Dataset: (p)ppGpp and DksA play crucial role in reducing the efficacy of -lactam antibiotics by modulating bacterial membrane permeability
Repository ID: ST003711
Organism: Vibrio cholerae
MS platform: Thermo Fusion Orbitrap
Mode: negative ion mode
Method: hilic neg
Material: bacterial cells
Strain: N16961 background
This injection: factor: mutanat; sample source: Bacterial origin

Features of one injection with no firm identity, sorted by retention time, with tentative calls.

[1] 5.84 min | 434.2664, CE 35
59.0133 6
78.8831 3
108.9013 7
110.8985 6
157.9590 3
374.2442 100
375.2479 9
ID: Losses from the precursor: C2H4O2 to 374.2442. Fragment formulas: 374.2442 C21H32N3O3-, 59.0133 C2H3O2-. Ion C23H36N3O5-, likely [M+CH3COO]- of C21H33N3O3; structure open.
Chance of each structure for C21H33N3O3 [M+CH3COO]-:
CC(C)(C)C(=O)Nc1cc(NC(=O)C(C)(C)C)cc(NC(=O)C(C)(C)C)c1 0.31
N-[3,5-bis(3-methylbutanoylamino)phenyl]-3-methylbutanamide, CC(C)CC(=O)Nc1cc(NC(=O)CC(C)C)cc(NC(=O)CC(C)C)c1 0.04
not listed 0.65

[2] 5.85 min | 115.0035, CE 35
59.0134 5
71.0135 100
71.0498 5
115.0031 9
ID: Losses from the precursor: CO2 to 71.0135. Fragment formulas: 71.0135 C3H3O2-, 59.0134 C2H3O2-. [M-H]- of C4H4O4, probably Fumaric acid, O=C(O)C=CC(=O)O.
Chance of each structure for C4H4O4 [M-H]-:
Fumaric acid, O=C(O)C=CC(=O)O 0.81
not listed 0.19

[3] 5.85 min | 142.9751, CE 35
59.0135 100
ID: Tentative composition C2H4ClO5-. This ion alone may not settle the call. The spectrum may be mixed.

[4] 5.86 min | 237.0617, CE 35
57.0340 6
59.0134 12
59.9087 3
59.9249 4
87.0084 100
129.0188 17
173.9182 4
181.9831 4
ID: [M-H]- of C8H14O8; best candidate, uncertain: O=C(O)C(=O)CC(O)C(O)C(O)C(O)CO.
Chance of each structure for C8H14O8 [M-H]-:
O=C(O)C(=O)CC(O)C(O)C(O)C(O)CO 0.51
3-Deoxy-manno-oct-2-ulosonic acid, O=C(O)C1(O)CC(O)C(O)C(C(O)CO)O1 0.26
not listed 0.23

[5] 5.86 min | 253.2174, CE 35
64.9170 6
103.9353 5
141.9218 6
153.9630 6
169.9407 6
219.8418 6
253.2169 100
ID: Tentative composition C16H29O2-.

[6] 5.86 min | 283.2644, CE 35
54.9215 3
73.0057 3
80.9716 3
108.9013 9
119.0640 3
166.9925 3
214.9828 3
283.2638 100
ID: Tentative composition C18H35O2-.

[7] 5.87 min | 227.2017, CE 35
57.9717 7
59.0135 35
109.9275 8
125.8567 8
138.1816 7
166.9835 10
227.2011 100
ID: The ion is C14H27O2-.

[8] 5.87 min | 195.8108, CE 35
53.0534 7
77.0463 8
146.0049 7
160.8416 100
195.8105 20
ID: Reads as inorganic or metal-containing ion. A better scan would help confirm this.

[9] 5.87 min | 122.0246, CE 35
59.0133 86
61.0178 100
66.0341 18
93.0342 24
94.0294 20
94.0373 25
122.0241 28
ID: Losses from the precursor: CO to 94.0294. Tentative composition C6H4NO2-. A better scan would help confirm this.

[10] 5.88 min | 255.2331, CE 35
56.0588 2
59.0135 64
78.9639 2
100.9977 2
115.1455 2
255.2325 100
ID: Ion C16H31O2-, likely [M-H]- of C16H32O2; structure open.
Chance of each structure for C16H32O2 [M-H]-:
tetradecan-2-yl acetate, CCCCCCCCCCCCC(C)OC(C)=O 0.05
Tetradecyl acetate, CCCCCCCCCCCCCCOC(C)=O 0.04
tetradecan-6-yl acetate, CCCCCCCCC(CCCCC)OC(C)=O 0.04
tetradecan-7-yl acetate, CCCCCCCC(CCCCCC)OC(C)=O 0.03
not listed 0.84

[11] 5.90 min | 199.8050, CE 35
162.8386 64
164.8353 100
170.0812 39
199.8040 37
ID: Reads as inorganic or metal-containing ion. A better scan would help confirm this.

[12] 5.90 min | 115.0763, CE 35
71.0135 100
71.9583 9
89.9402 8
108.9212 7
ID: Tentative composition C6H11O2-. The spectrum may be mixed.

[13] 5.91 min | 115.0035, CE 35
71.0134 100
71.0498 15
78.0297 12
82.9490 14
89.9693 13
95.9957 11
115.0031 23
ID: Losses from the precursor: CO2 to 71.0134. Tentative composition C4H3O4-.
Chance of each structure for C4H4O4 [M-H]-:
Fumaric acid, O=C(O)C=CC(=O)O 0.29
not listed 0.71

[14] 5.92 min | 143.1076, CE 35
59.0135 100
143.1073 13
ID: Ion C8H15O2-, likely [M-H]- of C8H16O2; structure open. A better scan would help confirm this.
Chance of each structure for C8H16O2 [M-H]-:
Hexyl acetate, CCCCCCOC(C)=O 0.22
not listed 0.78

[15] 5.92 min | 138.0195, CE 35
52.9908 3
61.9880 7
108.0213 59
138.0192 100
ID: The ion is C6H4NO3-.

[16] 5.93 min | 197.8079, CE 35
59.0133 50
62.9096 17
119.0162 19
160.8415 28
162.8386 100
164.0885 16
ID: Reads as inorganic or metal-containing ion.
